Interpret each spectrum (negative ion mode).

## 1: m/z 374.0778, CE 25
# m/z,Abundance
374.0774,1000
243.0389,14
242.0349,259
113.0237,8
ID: Mass differences fit C5H8O4 to 242.0349. No confident formula. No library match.

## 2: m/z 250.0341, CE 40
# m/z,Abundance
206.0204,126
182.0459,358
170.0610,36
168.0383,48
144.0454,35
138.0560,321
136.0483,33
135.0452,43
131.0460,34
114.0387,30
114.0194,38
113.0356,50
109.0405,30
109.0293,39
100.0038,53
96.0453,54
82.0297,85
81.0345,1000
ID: Low-mass fragments fit 100.0038 C3H2NO3-, 82.0297 C4H4NO-. No confident formula. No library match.

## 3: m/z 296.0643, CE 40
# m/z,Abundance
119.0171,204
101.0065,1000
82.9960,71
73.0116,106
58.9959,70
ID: Ranked ion formulas (unconfirmed): C13H15ClN3OS- 0.56. Top candidate: [M-H]- of C13H16ClN3OS. Assuming C13H15ClN3OS-: assigned ions: 101.0065 C4H5OS-, 82.9960 C4H3S-, 73.0116 C3H5S-, 58.9959 C2H3S-. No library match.

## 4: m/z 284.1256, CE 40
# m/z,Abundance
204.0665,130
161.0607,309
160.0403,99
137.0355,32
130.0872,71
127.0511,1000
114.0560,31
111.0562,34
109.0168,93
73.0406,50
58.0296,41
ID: Tentative composition C12H18N3O5-. May be an in-source fragment. Confidence 0.62.
Peak formulas, by exact mass: 58.0296: C2H4NO- | 73.0406: C2H5N2O- | 127.0511: C5H7N2O2- loss of C7H11NO3 | 130.0872: C6H12NO2- loss of C6H6N2O3 | 160.0403: C9H6NO2- loss of C3H12N2O3 | 161.0607: C10H9O2- loss of C2H9N3O3 | 204.0665: C11H10NO3- loss of CH8N2O2

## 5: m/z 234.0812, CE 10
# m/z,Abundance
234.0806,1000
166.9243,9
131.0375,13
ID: C9H16NO4S-; most likely C9H17NO4S as [M-H]-. No structure assigned. A better scan would help confirm this. Confidence 0.88.
Peak formulas, by exact mass: 131.0375: C8H5NO-• | 234.0806: C9H16NO4S- precursor
Possible structures for C9H17NO4S [M-H]- (probability): 2-acetamido-3-(4-hydroxybutan-2-ylsulfanyl)propanoic acid, CC(=O)NC(CSC(C)CCO)C(=O)O, p=12% | 2-acetamido-3-(3-hydroxybutylsulfanyl)propanoic acid, CC(=O)NC(CSCCC(C)O)C(=O)O, p=7% | something else, p=81%

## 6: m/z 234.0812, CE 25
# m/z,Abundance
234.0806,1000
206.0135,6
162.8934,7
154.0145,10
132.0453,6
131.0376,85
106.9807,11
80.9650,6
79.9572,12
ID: C9H16NO4S-; most likely C9H17NO4S as [M-H]-. No structure assigned. A better scan would help confirm this. Confidence 0.88.
Peak formulas, by exact mass: 80.9650: HO3S- loss of C9H15NO | 106.9807: C2H3O3S- loss of C7H13NO | 131.0376: C8H5NO-• | 132.0453: C8H6NO- loss of CH10O3S | 234.0806: C9H16NO4S- precursor
Possible structures for C9H17NO4S [M-H]- (probability): 2-acetamido-3-(4-hydroxybutan-2-ylsulfanyl)propanoic acid, CC(=O)NC(CSC(C)CCO)C(=O)O, p=12% | 2-acetamido-3-(3-hydroxybutylsulfanyl)propanoic acid, CC(=O)NC(CSCCC(C)O)C(=O)O, p=7% | something else, p=81%

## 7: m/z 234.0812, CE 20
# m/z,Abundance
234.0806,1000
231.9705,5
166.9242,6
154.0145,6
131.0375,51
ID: C9H16NO4S-; most likely C9H17NO4S as [M-H]-. No structure assigned. A better scan would help confirm this. Confidence 0.89.
Peak formulas, by exact mass: 131.0375: C8H5NO-• | 234.0806: C9H16NO4S- precursor
Possible structures for C9H17NO4S [M-H]- (probability): 2-acetamido-3-(4-hydroxybutan-2-ylsulfanyl)propanoic acid, CC(=O)NC(CSC(C)CCO)C(=O)O, p=12% | 2-acetamido-3-(3-hydroxybutylsulfanyl)propanoic acid, CC(=O)NC(CSCCC(C)O)C(=O)O, p=7% | something else, p=81%

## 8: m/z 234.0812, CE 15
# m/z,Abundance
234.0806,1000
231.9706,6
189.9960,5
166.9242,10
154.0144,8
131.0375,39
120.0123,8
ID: C9H16NO4S-; most likely C9H17NO4S as [M-H]-. No structure assigned. A better scan would help confirm this. Confidence 0.89.
Peak formulas, by exact mass: 120.0123: C3H6NO2S- loss of C6H10O2 | 131.0375: C8H5NO-• | 234.0806: C9H16NO4S- precursor
Possible structures for C9H17NO4S [M-H]- (probability): 2-acetamido-3-(4-hydroxybutan-2-ylsulfanyl)propanoic acid, CC(=O)NC(CSC(C)CCO)C(=O)O, p=12% | 2-acetamido-3-(3-hydroxybutylsulfanyl)propanoic acid, CC(=O)NC(CSCCC(C)O)C(=O)O, p=7% | something else, p=81%

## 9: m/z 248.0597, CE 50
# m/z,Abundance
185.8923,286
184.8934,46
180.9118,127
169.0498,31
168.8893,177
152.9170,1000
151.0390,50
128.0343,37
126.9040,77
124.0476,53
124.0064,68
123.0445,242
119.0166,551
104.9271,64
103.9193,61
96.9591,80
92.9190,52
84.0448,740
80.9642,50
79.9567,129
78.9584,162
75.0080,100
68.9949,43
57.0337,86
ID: C9H14NO5S-; most likely C9H15NO5S as [M-H]-. No structure assigned. Confidence 0.99.
Peak formulas, by exact mass: 57.0337: C3H5O- loss of C6H9NO4S | 75.0080: C2H3O3- loss of C7H11NO2S | 84.0448: C4H6NO- loss of C5H8O4S | 96.9591: HO4S- loss of C9H13NO | 119.0166: C4H7O2S- loss of C5H7NO3 | 123.0445: C7H7O2- loss of C2H7NO3S | 124.0064: C2H6NO3S- loss of C7H8O2 | 151.0390: C8H7O3- loss of CH7NO2S

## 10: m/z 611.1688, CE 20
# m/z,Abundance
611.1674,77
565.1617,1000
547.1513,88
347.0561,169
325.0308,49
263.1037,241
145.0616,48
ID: Mass differences fit CH2O2 to 565.1617. Ranked ion formulas (unconfirmed): C33H27N2O10- 0.24. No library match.

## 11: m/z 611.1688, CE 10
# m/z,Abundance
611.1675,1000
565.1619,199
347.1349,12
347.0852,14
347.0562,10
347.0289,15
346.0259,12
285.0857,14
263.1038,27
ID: Mass differences fit CH2O2 to 565.1619. Ranked ion formulas (unconfirmed): C33H27N2O10- 0.25. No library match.

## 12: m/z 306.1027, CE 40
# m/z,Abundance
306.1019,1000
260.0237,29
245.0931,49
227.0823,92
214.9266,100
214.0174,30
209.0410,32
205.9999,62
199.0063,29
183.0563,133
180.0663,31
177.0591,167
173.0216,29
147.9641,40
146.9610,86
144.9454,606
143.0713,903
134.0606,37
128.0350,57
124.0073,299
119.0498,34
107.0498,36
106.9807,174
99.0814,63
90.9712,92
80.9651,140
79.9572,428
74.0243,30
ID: Tentative composition C12H20NO6S-. Confidence 0.53.
Peak formulas, by exact mass: 80.9651: HO3S- | 99.0814: C6H11O- | 106.9807: C2H3O3S- loss of C10H17NO3 | 124.0073: C2H6NO3S- loss of C10H14O3 | 128.0350: C5H6NO3- loss of C7H14O3S | 134.0606: C8H8NO- loss of C4H12O5S | 143.0713: C7H11O3- loss of C5H9NO3S | 177.0591: C7H13O3S- loss of C5H7NO3 | 306.1019: C12H20NO6S- precursor

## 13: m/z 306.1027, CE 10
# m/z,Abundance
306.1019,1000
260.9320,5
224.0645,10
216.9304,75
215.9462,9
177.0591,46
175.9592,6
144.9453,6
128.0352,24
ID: Mass differences fit C5H7NO3 to 177.0591. Low-mass fragments fit 128.0352 C5H6NO3-. No confident formula. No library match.

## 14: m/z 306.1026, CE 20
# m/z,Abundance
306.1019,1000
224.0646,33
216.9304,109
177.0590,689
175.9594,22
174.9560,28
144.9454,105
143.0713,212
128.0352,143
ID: Tentative composition C12H20NO6S-. Confidence 0.53.
Peak formulas, by exact mass: 128.0352: C5H6NO3- loss of C7H14O3S | 143.0713: C7H11O3- loss of C5H9NO3S | 177.0590: C7H13O3S- loss of C5H7NO3 | 306.1019: C12H20NO6S- precursor

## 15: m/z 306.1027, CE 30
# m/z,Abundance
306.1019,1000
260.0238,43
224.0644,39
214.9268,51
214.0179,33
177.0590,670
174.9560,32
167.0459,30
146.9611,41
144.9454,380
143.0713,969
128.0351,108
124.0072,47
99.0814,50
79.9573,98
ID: Tentative composition C12H20NO6S-. Confidence 0.53.
Peak formulas, by exact mass: 99.0814: C6H11O- | 124.0072: C2H6NO3S- loss of C10H14O3 | 128.0351: C5H6NO3- loss of C7H14O3S | 143.0713: C7H11O3- loss of C5H9NO3S | 177.0590: C7H13O3S- loss of C5H7NO3 | 306.1019: C12H20NO6S- precursor

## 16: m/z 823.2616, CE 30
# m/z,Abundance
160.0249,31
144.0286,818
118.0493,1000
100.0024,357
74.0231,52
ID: [2M-H]- of C15H20N6O8, probably N6-Threonylcarbamoyladenosine, CC(O)C(NC(=O)Nc1ncnc2c1ncn2C1OC(CO)C(O)C1O)C(=O)O. Another ion of the same compound would help confirm this. Confidence 0.76.

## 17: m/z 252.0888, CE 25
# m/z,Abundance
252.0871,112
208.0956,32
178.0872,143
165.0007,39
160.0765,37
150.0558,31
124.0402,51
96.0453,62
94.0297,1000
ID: Tentative composition C12H14NO5-. Confidence 0.63.
Peak formulas, by exact mass: 94.0297: C5H4NO- loss of C7H10O4 | 96.0453: C5H6NO- loss of C7H8O4 | 124.0402: C6H6NO2- loss of C6H8O3 | 178.0872: C10H12NO2- loss of C2H2O3 | 252.0871: C12H14NO5- precursor

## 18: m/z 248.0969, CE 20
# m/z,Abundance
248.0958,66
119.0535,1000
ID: C10H18NO4S-; most likely C10H19NO4S as [M-H]-. No structure assigned. Class: Carboxylic acids and derivatives. A better scan would help confirm this. Confidence 0.90.
Peak formulas, by exact mass: 119.0535: C5H11OS- loss of C5H7NO3 | 248.0958: C10H18NO4S- precursor
Possible structures for C10H19NO4S [M-H]- (probability): N-acetylfelinine*, CC(=O)NC(CSC(C)(C)CCO)C(=O)O, p=15% | 2-acetamido-3-(5-hydroxypentylsulfanyl)propanoic acid, CC(=O)NC(CSCCCCCO)C(=O)O (in silico), p=5% | something else, p=80%

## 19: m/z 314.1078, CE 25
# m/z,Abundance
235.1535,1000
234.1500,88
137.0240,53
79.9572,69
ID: Tentative composition C14H20NO5S-. A better scan would help confirm this. Much of the strong signal is not assigned to this ion.

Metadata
Species named by the depositors: Homo sapiens
Project: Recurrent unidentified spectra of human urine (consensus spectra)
